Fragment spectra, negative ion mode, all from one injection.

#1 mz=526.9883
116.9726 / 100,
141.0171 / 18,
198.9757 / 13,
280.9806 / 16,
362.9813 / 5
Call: Reads as inorganic or metal-containing ion. (p = 0.80).

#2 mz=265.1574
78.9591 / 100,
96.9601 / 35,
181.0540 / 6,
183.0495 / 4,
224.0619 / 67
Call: Ion C12H26O4P-, likely [M-H]- of C12H27O4P; structure open.

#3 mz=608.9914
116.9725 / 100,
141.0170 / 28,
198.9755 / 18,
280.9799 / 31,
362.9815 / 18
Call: Reads as inorganic or metal-containing ion. (p = 0.80).
